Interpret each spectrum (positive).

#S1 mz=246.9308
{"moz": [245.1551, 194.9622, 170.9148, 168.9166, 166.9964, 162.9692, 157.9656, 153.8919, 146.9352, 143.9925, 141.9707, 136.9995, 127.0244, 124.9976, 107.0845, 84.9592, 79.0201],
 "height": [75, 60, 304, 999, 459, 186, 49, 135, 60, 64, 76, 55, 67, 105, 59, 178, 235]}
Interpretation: Reads as inorganic or metal-containing ion. RT 0.8 min.

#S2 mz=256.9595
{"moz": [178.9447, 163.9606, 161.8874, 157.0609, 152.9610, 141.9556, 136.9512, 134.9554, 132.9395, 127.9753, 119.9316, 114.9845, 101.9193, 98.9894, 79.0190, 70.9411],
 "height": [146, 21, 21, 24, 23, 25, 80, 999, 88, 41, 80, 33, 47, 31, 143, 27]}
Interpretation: Reads as inorganic or metal-containing ion. RT 1.3 min.

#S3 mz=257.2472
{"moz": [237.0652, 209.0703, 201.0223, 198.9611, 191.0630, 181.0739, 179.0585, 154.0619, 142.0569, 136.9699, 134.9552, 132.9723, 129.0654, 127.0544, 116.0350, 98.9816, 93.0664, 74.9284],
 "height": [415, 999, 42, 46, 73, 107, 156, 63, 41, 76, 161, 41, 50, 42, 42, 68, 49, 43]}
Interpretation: Ion formula probably C16H33O2+. Some main peaks are unassigned, so the spectrum may be mixed. RT 3.5 min.

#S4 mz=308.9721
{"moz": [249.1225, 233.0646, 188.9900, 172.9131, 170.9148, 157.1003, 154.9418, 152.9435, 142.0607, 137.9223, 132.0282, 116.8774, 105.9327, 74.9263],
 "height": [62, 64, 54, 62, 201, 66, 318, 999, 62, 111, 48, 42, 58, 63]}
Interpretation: Reads as inorganic or metal-containing ion. RT 4.2 min.

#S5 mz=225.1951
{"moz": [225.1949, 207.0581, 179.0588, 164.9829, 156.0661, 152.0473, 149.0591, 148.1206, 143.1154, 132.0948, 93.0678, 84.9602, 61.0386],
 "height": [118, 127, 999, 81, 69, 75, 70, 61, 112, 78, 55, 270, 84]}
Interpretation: Ion formula probably C13H25N2O+. Some main peaks are unassigned, so the spectrum may be mixed. RT 5.0 min.

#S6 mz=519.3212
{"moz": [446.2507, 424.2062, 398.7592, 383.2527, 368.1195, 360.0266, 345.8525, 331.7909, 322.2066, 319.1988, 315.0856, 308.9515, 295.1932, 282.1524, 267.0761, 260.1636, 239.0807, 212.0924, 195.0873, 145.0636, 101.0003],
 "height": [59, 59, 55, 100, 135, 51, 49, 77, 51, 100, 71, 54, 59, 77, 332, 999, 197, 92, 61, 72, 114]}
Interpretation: [2M+H]+ of C16H21NO2; a weak lead is 2-heptyl-3-hydroxy-4(1H)-Quinolone, CCCCCCCc1nc2ccccc2c(O)c1O or something close to it. Another ion of the same compound would help confirm this. RT 5.2 min.
Fragment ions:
- m/z 145.0636 C10H9O+
- m/z 212.0924 C10H14NO4+
- m/z 239.0807 C14H11N2O2+
- m/z 260.1636 C16H22NO2+
- m/z 267.0761 C15H11N2O3+
- m/z 319.1988 C18H27N2O3+

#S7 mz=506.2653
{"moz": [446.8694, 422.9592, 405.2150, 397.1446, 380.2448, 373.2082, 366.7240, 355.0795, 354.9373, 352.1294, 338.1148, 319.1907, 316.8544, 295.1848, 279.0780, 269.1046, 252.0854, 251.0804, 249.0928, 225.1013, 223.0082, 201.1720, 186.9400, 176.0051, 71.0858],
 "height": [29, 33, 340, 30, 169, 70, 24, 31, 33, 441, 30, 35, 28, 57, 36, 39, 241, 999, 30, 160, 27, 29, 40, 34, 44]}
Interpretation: Ion formula probably C29H36N3O5+. RT 5.4 min.
Fragment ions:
- m/z 71.0858 C5H11+
- m/z 225.1013 C14H13N2O+
- m/z 251.0804 C15H11N2O2+
- m/z 352.1294 C19H18N3O4+ (C10H18O lost)
- m/z 373.2082 C21H29N2O4+ (C8H7NO lost)
- m/z 405.2150 C25H29N2O3+ (C4H7NO2 lost)

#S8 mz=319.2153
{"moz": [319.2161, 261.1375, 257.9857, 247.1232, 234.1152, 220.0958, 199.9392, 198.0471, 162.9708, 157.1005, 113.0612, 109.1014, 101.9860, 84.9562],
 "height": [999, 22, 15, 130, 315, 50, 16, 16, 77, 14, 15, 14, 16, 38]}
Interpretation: Ion C22H27N2+, likely [M+H]+ of C22H26N2; structure open. RT 5.6 min.
Fragment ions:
- m/z 109.1014 C8H13+
- m/z 157.1005 C12H13+ (C10H14N2 lost)
- m/z 247.1232 C17H15N2+ (C5H12 lost)
- m/z 261.1375 C18H17N2+ (C4H10 lost)
- m/z 319.2161 precursor

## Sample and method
Instrument: impact
Run type: standard
Material: Pseudomonas aeruginosa secondary metabolite standards (PA mix)
Project: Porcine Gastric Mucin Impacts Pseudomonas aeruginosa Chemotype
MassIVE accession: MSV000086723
